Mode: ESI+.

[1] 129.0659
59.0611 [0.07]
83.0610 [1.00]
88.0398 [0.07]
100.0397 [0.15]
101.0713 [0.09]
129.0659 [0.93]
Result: Ion C5H9N2O2+, likely [M+H]+ of C5H8N2O2; structure open. Likely class: Carboxylic acids and derivatives. Estimated probability 0.85. tR 10.3 min. Collision energy 35.
Ranked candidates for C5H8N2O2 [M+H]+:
1,2,5,6-tetrahydropyrimidine-6-carboxylic acid, O=C(O)C1CC=NCN1 (10%)
1,2,3,6-tetrahydropyrazine-2-carboxylic acid, O=C(O)C1CN=CCN1 (8%)
none of these (82%)
Annotated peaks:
129.0659 = precursor
101.0713 = C4H9N2O+ (CO lost)
100.0397 = C4H6NO2+ (CH3N lost)
88.0398 = C3H6NO2+ (C2H3N lost)
83.0610 = C4H7N2+ (CH2O2 lost)
59.0611 = C2H7N2+ (C3H2O2 lost)

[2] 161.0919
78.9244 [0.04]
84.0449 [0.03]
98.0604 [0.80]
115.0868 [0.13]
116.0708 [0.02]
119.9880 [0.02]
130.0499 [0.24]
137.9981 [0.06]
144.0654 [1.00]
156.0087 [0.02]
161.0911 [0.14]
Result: [M+H]+ of C6H12N2O3; best candidate, uncertain: 5-amino-2-(methylamino)-5-oxopentanoic acid, CNC(CCC(N)=O)C(=O)O. Estimated probability 0.68. tR 10.5 min. Collision energy 35.
Ranked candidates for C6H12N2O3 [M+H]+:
5-amino-2-(methylamino)-5-oxopentanoic acid, CNC(CCC(N)=O)C(=O)O (68%)
none of these (32%)
Annotated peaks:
161.0911 = precursor
144.0654 = C6H10NO3+ (NH3 lost)
130.0499 = C5H8NO3+ (CH5N lost)
115.0868 = C5H11N2O+ (CH2O2 lost)
98.0604 = C5H8NO+ (CH5NO2 lost)

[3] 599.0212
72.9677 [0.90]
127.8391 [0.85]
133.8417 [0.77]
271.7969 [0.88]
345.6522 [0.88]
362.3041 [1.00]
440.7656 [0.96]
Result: Likely inorganic or metal-containing ion. Estimated probability 0.65. tR 10.7 min. Collision energy 35.

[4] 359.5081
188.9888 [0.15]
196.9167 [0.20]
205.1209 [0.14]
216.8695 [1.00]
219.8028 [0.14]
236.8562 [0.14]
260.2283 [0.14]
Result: Likely inorganic or metal-containing ion. Estimated probability 0.65. tR 10.6 min. Collision energy 35.

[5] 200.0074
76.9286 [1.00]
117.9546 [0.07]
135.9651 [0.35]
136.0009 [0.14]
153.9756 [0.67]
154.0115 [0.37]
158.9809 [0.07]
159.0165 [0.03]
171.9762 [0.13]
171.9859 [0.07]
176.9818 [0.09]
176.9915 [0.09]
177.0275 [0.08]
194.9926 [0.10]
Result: Likely inorganic or metal-containing ion. Estimated probability 0.80. tR 10.3 min. Collision energy 35.

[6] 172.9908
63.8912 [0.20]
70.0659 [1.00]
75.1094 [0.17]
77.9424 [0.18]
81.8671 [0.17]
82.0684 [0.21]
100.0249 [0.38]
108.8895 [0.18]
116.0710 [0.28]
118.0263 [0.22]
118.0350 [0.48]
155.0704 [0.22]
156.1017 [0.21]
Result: No annotation. tR 10.3 min. Collision energy 35.

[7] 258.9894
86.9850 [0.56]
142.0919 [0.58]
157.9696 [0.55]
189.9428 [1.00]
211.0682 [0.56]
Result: Likely inorganic or metal-containing ion. Estimated probability 0.65. tR 10.4 min. Collision energy 35.

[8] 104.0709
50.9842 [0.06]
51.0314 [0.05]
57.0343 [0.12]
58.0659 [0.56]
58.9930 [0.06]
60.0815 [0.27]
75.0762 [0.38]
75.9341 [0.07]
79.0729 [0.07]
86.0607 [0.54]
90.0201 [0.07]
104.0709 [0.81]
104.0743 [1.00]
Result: Neutral losses: H2O to 86.0607, CO2 to 60.0815, CH2O2 to 58.0659. Low-mass fragments fit 86.0607 C4H8NO+. tR 10.8 min. Collision energy 35.

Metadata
Instrument: Q Exactive
Sample metadata: method: HILIC positive mode DDA; run type: pooled QC; chromatography: HILIC; SeQuant ZIC- pHILIC (150 x 2.1mm,5um); material: Marine particulate matter
Data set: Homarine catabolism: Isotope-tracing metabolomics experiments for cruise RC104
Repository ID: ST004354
